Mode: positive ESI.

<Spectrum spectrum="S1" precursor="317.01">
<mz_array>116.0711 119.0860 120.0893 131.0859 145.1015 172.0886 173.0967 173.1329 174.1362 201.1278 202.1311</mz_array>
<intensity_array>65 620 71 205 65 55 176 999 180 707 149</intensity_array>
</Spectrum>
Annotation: Small ions: 116.0711 C5H10NO2+. tR 1769 s.

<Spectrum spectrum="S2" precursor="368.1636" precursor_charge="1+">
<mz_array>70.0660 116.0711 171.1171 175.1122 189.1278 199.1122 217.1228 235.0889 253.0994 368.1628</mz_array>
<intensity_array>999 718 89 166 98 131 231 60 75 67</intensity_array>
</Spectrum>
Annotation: Small ions: 171.1171 C13H15+, 116.0711 C5H10NO2+, 70.0660 C4H8N+. tR 1769 s.

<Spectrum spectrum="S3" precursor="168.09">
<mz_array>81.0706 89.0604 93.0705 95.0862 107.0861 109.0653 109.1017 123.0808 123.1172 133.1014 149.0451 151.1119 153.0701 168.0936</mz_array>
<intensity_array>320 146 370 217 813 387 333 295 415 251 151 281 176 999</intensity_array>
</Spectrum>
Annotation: Small ions: 133.1014 C10H13+, 123.0808 C8H11O+, 109.0653 C7H9O+, 107.0861 C8H11+, 95.0862 C7H11+, 93.0705 C7H9+. tR 1770 s.

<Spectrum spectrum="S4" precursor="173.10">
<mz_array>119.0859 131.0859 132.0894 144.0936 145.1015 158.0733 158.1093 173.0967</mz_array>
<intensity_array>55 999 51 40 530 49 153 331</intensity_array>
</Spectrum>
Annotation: No confident match or formula. tR 1770 s.

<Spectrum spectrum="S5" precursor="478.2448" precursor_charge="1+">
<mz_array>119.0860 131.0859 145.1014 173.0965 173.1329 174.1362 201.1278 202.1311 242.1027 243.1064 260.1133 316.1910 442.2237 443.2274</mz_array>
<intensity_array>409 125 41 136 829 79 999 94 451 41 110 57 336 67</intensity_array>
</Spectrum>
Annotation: Small ions: 173.1329 C13H17+, 131.0859 C10H11+, 119.0860 C9H11+. tR 1771 s.

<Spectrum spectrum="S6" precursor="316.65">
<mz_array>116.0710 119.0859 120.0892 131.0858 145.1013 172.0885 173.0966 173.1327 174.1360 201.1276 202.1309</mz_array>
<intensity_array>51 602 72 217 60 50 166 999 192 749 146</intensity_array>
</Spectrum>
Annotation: Small ions: 116.0710 C5H10NO2+. tR 1771 s.

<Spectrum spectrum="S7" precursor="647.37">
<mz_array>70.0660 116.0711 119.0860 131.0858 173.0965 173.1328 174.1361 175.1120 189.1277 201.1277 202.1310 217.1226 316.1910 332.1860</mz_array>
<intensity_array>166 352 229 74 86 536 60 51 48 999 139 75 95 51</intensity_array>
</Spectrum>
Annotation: Small ions: 173.1328 C13H17+, 131.0858 C10H11+, 119.0860 C9H11+, 116.0711 C5H10NO2+, 70.0660 C4H8N+. tR 1771 s.

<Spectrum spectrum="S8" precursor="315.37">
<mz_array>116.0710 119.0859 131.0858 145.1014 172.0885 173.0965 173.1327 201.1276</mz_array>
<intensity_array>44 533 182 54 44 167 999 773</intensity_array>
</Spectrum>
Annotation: Unknown. tR 1771 s.

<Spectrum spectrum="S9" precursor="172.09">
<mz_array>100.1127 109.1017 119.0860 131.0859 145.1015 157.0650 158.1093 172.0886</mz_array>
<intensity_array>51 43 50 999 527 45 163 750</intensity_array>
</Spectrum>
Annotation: Small ions: 131.0859 C10H11+, 119.0860 C9H11+. tR 1772 s.

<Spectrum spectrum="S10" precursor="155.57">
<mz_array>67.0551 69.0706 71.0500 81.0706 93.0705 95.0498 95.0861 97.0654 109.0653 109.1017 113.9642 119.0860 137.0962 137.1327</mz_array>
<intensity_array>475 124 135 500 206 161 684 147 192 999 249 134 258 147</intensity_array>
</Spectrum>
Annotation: Unknown. tR 1772 s.

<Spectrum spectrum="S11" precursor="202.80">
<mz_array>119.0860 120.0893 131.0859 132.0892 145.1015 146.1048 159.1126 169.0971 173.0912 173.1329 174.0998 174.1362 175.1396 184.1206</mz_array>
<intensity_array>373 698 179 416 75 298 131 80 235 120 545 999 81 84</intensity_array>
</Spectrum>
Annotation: Not annotated. tR 1772 s.

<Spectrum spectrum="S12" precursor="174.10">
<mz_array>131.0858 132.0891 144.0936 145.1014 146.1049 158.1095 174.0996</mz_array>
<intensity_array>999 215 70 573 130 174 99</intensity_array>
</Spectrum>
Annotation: Ion formula probably C12H13O+. The selected precursor is its M+1 isotope peak. (p = 0.54). tR 1773 s.

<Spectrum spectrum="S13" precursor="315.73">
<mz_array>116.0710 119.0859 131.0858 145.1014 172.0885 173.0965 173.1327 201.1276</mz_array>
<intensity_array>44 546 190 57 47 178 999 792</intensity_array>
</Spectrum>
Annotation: Unassigned. tR 1773 s.

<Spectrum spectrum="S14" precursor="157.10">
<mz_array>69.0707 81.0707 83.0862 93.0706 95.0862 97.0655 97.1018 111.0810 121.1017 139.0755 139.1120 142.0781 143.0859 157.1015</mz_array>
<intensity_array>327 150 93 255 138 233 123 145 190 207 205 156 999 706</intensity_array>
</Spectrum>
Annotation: Small ions: 143.0859 C11H11+, 121.1017 C9H13+, 95.0862 C7H11+, 93.0706 C7H9+, 83.0862 C6H11+, 81.0707 C6H9+, 69.0707 C5H9+. tR 1773 s.

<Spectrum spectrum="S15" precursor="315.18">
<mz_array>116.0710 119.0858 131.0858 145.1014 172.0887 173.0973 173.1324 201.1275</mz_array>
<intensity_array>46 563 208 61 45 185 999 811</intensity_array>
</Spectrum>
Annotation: Small ions: 119.0858 C9H11+. tR 1773 s.

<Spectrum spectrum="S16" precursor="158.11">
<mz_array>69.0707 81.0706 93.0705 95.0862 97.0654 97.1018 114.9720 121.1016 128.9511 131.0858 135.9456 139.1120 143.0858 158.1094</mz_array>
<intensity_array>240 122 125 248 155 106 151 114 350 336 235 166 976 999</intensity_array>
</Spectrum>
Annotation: Small ions: 143.0858 C11H11+, 131.0858 C10H11+, 93.0705 C7H9+. tR 1774 s.

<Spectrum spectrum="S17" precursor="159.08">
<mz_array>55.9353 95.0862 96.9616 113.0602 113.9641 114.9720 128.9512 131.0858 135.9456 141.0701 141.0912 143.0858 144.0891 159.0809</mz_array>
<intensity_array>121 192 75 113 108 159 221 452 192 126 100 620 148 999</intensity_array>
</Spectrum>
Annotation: Small ions: 143.0858 C11H11+, 141.0701 C11H9+, 131.0858 C10H11+, 95.0862 C7H11+. tR 1774 s.

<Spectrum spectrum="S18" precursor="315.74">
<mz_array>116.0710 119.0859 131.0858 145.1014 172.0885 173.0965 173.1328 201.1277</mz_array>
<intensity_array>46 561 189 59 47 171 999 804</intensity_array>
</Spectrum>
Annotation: Unknown. tR 1774 s.

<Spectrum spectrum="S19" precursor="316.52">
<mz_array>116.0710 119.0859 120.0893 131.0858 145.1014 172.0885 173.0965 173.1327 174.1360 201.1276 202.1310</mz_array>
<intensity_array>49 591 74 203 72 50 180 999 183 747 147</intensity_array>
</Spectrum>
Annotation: Not annotated. tR 1774 s.

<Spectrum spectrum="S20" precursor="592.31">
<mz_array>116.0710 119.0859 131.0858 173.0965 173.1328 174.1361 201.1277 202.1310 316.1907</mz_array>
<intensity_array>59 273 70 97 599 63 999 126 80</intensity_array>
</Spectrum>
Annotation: Small ions: 173.1328 C13H17+, 131.0858 C10H11+, 119.0859 C9H11+, 116.0710 C5H10NO2+. tR 1775 s.

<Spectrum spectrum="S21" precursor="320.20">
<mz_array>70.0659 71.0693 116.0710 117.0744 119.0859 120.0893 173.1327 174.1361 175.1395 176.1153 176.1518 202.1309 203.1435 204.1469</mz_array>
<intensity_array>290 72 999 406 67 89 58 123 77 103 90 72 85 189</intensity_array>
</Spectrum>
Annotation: Small ions: 173.1327 C13H17+, 119.0859 C9H11+, 116.0710 C5H10NO2+, 70.0659 C4H8N+. tR 1775 s.

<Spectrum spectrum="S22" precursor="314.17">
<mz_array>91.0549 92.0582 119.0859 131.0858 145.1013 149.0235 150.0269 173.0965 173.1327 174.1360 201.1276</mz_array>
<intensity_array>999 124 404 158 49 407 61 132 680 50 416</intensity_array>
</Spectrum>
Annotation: Small ions: 173.1327 C13H17+, 131.0858 C10H11+, 119.0859 C9H11+, 91.0549 C7H7+. tR 1775 s.

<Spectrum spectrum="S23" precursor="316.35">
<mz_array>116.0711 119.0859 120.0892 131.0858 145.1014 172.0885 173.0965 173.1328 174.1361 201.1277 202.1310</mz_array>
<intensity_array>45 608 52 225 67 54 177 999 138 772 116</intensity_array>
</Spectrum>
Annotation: Unknown. tR 1775 s.

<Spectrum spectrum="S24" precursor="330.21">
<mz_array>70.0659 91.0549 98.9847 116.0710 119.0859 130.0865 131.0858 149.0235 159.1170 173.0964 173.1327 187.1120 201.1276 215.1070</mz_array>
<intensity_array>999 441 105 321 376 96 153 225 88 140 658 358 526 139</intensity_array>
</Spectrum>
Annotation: Small ions: 119.0859 C9H11+, 116.0710 C5H10NO2+, 91.0549 C7H7+, 70.0659 C4H8N+. tR 1775 s.

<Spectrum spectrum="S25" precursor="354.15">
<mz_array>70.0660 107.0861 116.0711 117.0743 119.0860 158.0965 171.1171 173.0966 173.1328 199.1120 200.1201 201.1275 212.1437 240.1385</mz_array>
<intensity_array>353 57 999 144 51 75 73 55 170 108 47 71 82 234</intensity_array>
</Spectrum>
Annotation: Small ions: 173.1328 C13H17+, 171.1171 C13H15+, 158.0965 C11H12N+, 119.0860 C9H11+, 116.0711 C5H10NO2+, 107.0861 C8H11+, 70.0660 C4H8N+. tR 1776 s.

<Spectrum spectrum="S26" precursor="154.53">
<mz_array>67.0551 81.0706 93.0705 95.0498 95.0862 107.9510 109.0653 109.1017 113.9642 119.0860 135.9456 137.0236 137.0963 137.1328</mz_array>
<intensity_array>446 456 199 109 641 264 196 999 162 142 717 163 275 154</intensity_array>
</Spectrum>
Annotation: No annotation. tR 1777 s.

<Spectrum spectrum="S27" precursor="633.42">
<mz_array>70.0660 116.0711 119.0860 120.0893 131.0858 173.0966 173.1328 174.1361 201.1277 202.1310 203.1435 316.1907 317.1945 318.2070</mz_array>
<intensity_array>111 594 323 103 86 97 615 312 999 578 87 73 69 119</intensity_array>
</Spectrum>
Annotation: Small ions: 173.1328 C13H17+, 131.0858 C10H11+, 119.0860 C9H11+, 116.0711 C5H10NO2+, 70.0660 C4H8N+. tR 1777 s.

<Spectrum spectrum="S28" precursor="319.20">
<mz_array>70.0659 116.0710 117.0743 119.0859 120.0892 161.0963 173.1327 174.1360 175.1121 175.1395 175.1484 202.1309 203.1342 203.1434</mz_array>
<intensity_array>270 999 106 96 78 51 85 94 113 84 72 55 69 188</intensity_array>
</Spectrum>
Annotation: Small ions: 173.1327 C13H17+, 119.0859 C9H11+, 116.0710 C5H10NO2+, 70.0659 C4H8N+. tR 1778 s.

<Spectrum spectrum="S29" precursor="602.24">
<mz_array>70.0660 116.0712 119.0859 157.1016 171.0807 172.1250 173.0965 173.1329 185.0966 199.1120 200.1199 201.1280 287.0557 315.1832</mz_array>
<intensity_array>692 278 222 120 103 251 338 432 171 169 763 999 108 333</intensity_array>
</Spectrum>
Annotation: Small ions: 173.1329 C13H17+, 157.1016 C12H13+, 119.0859 C9H11+, 116.0712 C5H10NO2+, 70.0660 C4H8N+. tR 1778 s.

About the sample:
Species: Aspergillus aculeatus
Instrument: Q Exactive
Title: FAC-MS A terreus
Accession: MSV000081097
